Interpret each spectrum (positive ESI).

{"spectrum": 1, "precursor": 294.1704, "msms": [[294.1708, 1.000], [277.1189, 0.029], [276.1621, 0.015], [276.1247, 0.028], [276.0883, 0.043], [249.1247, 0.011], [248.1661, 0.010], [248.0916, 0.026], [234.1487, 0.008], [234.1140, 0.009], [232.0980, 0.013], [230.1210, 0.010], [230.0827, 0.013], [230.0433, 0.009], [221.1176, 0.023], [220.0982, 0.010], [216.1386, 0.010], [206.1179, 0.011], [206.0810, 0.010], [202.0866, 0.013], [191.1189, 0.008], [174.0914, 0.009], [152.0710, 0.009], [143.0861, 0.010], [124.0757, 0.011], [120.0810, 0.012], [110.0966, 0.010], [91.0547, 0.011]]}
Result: Neutral losses: C2H4O2 to 234.1487. Ion formula probably C16H24NO4+. Eluted at 2.4 min.

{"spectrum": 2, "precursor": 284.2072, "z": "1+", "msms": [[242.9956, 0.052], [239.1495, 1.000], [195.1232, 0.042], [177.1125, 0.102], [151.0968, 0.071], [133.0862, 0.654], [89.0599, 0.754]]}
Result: Neutral losses: C2H7N to 239.1495. Fragment formulas: 239.1495 C10H23O6+, 151.0968 C6H15O4+, 133.0862 C6H13O3+, 89.0599 C4H9O2+. Tentatively 3,6,9,12,15-Pentaoxaheptadecan-1-ol, CCOCCOCCOCCOCCOCCO (C12H26O6, [M+NH4]+). Confidence 0.55. Eluted at 2.5 min.
Possible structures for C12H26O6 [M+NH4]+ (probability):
3,6,9,12,15-Pentaoxaheptadecan-1-ol, CCOCCOCCOCCOCCOCCO (55%)
something else (45%)

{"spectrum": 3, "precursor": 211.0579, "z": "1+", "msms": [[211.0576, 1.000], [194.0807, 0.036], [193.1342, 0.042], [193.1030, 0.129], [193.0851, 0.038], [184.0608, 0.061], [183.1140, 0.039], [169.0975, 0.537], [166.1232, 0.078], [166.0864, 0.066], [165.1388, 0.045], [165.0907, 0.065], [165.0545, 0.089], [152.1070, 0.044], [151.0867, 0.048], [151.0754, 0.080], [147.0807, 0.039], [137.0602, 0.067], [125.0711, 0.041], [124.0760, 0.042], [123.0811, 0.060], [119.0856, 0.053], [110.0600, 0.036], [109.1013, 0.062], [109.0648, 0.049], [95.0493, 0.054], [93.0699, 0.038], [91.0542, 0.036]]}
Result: Small ions: 109.0648 C7H9O+, 95.0493 C6H7O+. Eluted at 2.5 min.

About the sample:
Source given for the study: environmental samples
MS platform: Q Exactive
Method: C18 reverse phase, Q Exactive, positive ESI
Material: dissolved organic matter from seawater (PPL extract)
Extract: solid phase extraction (PPL), methanol
Title: Lab ETNP 2017 and 2018
Accession: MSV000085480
